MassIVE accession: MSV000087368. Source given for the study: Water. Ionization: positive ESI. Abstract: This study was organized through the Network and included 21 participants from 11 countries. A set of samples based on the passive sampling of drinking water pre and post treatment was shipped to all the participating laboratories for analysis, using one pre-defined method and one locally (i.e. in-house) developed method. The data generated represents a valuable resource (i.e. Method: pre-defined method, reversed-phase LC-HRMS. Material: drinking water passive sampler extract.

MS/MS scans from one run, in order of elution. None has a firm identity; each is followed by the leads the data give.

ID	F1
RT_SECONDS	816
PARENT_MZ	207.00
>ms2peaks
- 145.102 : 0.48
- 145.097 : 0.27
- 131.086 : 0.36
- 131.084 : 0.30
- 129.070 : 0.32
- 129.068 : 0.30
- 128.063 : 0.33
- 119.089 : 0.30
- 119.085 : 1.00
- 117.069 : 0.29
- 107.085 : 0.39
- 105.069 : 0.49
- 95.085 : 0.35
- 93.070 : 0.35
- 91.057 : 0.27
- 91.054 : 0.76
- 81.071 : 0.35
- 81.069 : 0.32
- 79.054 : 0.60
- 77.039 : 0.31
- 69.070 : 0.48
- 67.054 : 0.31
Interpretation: No formula scored well. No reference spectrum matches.

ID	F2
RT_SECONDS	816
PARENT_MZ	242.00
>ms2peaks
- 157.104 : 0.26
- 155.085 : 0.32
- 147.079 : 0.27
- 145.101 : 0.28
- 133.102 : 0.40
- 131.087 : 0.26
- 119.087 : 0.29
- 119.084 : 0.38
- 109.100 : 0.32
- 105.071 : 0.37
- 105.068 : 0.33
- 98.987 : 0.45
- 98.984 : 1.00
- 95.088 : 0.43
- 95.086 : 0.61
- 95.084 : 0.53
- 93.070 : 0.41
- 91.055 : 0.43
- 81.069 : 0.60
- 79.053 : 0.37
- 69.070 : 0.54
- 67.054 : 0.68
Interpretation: No formula scored well. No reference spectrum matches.

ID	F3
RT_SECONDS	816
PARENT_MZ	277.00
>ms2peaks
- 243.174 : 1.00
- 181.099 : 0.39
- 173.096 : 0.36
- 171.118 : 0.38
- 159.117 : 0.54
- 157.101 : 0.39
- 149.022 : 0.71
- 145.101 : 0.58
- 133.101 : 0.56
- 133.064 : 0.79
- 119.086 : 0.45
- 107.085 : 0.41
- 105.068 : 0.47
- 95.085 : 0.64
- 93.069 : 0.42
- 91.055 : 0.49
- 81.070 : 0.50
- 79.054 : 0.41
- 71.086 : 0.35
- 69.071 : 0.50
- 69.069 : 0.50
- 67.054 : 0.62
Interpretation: Small ions: 79.054 C6H7+, 71.086 C5H11+, 67.054 C5H7+. No formula scored well. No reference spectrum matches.

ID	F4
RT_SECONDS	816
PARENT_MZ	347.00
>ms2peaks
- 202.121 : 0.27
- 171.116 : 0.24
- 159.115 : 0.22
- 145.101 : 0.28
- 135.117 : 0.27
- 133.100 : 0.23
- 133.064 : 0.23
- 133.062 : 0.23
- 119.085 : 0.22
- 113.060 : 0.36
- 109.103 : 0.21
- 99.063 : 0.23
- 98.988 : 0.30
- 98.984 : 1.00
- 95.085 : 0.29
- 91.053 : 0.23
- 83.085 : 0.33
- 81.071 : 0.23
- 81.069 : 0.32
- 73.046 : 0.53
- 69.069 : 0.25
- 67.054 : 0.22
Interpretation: Small ions: 135.117 C10H15+, 133.064 C9H9O+, 113.060 C6H9O2+. No formula scored well. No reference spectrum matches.

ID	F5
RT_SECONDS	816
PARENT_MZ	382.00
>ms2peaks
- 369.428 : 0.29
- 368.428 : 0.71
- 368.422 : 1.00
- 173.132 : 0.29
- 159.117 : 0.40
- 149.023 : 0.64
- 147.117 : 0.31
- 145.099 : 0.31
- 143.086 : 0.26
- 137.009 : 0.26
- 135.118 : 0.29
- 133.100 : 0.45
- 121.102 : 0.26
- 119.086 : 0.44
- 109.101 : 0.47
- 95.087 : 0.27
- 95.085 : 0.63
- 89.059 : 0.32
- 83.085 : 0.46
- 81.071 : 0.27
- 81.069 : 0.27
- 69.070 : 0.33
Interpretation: Small ions: 173.132 C13H17+, 159.117 C12H15+, 147.117 C11H15+, 143.086 C11H11+, 119.086 C9H11+, 109.101 C8H13+, 83.085 C6H11+, 69.070 C5H9+. No formula scored well. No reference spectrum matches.

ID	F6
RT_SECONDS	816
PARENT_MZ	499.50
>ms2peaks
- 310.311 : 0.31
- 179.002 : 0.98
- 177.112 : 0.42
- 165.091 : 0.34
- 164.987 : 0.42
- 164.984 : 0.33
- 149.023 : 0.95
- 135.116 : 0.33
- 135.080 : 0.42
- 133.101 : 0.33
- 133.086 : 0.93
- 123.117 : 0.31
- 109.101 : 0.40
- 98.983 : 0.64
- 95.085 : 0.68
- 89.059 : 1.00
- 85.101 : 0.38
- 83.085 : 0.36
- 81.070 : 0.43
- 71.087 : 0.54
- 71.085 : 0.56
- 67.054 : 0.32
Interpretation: Small ions: 165.091 C10H13O2+, 135.080 C9H11O+, 123.117 C9H15+, 109.101 C8H13+, 85.101 C6H13+, 83.085 C6H11+, 81.070 C6H9+. No formula scored well. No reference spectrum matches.

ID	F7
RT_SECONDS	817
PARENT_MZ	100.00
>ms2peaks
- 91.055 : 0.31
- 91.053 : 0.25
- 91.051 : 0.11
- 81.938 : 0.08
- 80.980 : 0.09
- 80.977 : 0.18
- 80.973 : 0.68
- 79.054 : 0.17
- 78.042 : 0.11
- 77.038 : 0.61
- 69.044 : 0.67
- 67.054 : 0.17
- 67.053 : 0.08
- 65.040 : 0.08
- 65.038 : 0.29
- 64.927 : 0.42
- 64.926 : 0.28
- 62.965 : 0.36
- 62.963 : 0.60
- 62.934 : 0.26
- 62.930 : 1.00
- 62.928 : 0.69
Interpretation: No formula scored well. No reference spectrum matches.

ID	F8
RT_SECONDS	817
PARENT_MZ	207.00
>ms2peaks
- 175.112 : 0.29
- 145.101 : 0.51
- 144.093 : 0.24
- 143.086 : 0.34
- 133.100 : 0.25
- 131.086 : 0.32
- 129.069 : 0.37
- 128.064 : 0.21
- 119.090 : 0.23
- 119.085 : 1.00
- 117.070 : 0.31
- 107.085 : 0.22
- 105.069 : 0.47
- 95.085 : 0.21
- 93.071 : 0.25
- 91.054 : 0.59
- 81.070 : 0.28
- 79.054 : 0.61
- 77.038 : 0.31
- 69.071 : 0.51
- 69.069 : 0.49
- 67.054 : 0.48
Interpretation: No formula scored well. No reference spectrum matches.

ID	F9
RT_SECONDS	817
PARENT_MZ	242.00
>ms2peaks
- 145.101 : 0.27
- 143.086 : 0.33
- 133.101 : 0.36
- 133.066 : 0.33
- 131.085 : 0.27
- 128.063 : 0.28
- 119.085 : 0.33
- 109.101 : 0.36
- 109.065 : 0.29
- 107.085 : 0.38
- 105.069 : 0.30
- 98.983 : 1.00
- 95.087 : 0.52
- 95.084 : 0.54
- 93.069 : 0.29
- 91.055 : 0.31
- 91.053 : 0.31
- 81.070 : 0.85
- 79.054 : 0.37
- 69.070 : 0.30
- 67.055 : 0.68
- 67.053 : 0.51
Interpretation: No formula scored well. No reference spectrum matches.

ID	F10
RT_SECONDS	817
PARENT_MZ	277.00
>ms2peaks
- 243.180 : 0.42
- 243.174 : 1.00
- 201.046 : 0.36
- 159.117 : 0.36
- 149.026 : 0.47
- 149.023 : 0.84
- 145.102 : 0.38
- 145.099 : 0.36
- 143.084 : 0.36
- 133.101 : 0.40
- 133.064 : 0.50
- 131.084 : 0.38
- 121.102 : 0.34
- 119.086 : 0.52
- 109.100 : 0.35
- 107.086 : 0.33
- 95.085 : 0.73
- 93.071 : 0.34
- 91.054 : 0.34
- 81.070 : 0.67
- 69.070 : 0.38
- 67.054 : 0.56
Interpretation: Small ions: 91.054 C7H7+, 69.070 C5H9+. No formula scored well. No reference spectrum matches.

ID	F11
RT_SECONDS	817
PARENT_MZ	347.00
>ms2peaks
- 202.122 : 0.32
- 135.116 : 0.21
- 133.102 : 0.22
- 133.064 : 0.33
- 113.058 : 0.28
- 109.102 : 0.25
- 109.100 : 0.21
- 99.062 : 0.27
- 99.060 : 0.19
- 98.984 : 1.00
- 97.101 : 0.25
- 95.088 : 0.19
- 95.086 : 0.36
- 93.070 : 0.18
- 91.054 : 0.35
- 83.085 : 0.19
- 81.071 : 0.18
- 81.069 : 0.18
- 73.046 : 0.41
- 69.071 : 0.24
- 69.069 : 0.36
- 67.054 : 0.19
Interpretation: Small ions: 133.064 C9H9O+, 97.101 C7H13+, 95.086 C7H11+, 93.070 C7H9+, 91.054 C7H7+, 83.085 C6H11+. No formula scored well. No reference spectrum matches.

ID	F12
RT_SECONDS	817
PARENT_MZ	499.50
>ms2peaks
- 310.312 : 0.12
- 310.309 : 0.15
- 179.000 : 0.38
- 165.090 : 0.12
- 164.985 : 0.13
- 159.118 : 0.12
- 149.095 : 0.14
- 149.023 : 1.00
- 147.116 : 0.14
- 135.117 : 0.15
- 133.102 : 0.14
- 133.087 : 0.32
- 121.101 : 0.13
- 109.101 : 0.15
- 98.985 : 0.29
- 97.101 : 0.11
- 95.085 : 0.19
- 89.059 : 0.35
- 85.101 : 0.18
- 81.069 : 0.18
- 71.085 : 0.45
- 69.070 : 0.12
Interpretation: Small ions: 135.117 C10H15+, 121.101 C9H13+, 109.101 C8H13+, 97.101 C7H13+, 85.101 C6H13+, 69.070 C5H9+. No formula scored well. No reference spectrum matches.

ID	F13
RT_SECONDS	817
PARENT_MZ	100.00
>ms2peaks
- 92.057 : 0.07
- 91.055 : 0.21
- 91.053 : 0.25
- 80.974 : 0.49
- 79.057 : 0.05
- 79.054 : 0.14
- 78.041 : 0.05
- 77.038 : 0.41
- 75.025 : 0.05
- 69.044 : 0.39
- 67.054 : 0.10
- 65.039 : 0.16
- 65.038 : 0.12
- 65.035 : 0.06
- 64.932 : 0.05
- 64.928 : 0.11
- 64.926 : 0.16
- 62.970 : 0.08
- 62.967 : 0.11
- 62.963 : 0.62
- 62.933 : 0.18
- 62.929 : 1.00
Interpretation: No formula scored well. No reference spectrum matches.

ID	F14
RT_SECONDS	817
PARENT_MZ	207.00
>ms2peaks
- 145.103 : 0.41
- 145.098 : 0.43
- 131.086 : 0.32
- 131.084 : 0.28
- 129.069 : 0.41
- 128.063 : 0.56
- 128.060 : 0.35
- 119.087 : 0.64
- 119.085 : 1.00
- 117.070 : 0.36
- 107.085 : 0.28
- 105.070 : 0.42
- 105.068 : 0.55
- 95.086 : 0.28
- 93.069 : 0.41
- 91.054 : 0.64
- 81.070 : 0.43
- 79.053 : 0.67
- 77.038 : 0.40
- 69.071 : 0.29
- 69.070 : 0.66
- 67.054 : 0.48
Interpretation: No formula scored well. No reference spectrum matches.

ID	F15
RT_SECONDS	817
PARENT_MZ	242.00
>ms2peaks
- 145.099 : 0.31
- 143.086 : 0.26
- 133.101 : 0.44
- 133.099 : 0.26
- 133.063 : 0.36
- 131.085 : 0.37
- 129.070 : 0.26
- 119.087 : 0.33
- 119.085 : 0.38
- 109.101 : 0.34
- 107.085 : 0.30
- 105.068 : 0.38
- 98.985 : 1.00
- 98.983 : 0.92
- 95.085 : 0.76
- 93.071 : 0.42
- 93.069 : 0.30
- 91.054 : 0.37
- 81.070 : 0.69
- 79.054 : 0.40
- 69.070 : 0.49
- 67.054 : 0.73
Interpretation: No formula scored well. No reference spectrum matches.
